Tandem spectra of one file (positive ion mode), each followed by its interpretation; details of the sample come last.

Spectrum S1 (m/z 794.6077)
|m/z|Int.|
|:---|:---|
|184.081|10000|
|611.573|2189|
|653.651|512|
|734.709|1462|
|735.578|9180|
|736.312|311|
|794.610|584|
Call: Best ion formula, uncertain: C46H85NO7P+. This scan alone may not settle the call. tR 1210 s.

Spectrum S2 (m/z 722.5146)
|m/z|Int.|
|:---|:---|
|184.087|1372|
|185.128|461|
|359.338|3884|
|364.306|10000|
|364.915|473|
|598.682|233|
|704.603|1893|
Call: Best ion formula, uncertain: C41H73NO7P+. This scan alone may not settle the call. tR 1139 s.

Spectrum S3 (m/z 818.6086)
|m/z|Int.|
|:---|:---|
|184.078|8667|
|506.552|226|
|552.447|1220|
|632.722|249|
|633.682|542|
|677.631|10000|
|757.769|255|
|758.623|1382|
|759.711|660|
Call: Best ion formula, uncertain: C48H85NO7P+. tR 1207 s.

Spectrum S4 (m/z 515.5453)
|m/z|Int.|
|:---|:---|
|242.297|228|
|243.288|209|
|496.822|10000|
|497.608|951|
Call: Reads as inorganic or metal-containing ion. (p = 0.65). tR 1193 s.

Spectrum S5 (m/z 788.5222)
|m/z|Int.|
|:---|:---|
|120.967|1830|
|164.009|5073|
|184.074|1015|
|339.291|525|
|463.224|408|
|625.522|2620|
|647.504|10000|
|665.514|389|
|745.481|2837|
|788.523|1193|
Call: Best ion formula, uncertain: C43H76NNaO8P+. (p = 0.84). tR 1168 s.
Annotated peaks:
164.009 C2H8NNaO4P+
339.291 C21H39O3+
463.224 C23H37NaO6P+
625.522 C41H69O4+ (loss of C2H7NNaO4P)
745.481 C41H71NaO8P+ (loss of C2H5N)
788.523 precursor

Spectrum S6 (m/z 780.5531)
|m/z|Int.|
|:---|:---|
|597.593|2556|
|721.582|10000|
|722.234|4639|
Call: Best ion formula, uncertain: C42H80NNaO8P+. This scan alone may not settle the call. tR 1144 s.

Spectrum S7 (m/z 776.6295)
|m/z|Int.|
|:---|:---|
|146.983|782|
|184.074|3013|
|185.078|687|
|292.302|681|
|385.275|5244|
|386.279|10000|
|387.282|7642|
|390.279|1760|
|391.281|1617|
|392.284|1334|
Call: Not annotated. tR 1203 s.

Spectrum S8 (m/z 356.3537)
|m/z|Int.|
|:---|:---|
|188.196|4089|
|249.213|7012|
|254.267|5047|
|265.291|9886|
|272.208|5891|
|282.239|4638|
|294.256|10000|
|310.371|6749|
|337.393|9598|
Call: Ion formula C22H46NO2+; adduct and structure open. Much of the strong signal is not assigned to this ion. tR 1169 s.

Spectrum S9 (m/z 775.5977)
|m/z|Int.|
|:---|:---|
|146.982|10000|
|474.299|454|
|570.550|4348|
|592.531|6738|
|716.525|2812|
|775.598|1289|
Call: Best ion formula, uncertain: C42H84N2O8P+. This scan alone may not settle the call. (p = 0.81). tR 1173 s.
Annotated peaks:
474.299 C24H45NO6P+
570.550 C35H72NO4+
592.531 C37H70NO4+ (loss of C5H14NO4P)
716.525 C39H75NO8P+ (loss of C3H9N)
775.598 precursor

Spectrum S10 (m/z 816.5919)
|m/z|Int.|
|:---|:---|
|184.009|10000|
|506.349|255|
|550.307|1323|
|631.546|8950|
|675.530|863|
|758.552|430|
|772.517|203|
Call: Best ion formula, uncertain: C48H83NO7P+. This scan alone may not settle the call. (p = 0.72). tR 1166 s.
Annotated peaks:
550.307 C30H47O7P+•
758.552 C45H77NO6P+ (loss of C3H6O)

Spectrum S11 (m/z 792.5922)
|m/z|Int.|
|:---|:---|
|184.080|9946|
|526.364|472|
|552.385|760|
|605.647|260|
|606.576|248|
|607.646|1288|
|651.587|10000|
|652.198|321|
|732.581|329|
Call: Best ion formula, uncertain: C46H83NO7P+. This scan alone may not settle the call. tR 1202 s.

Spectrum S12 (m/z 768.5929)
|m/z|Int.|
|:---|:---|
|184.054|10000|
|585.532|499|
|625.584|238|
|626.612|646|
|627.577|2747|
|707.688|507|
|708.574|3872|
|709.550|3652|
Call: Best ion formula, uncertain: C44H83NO7P+. This scan alone may not settle the call. tR 1205 s.

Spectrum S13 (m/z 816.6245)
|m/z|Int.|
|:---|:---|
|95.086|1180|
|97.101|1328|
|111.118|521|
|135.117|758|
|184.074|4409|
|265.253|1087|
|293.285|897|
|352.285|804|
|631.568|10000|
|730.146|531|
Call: By mass alone: 135.117 C10H15+, 97.101 C7H13+, 95.086 C7H11+. tR 1155 s.

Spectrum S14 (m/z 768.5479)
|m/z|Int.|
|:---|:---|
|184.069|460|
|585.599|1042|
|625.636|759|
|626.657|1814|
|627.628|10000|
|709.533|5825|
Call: Ion formula C43H77NO8P+; adduct and structure open. The selected precursor is its M+2 isotope peak. tR 1168 s.

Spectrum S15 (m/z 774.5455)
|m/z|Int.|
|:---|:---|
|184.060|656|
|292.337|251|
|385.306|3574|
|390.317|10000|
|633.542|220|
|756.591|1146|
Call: Best ion formula, uncertain: C45H77NO7P+. This scan alone may not settle the call. (p = 0.80). tR 1200 s.
Annotated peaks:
390.317 C28H40N+

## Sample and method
Organism: Homo sapiens
Instrument: LTQ Orbitrap Velos
Time: 48 h
Material: cells
Treatment: viral protein S plasmid
Strain: HEK293T
Study: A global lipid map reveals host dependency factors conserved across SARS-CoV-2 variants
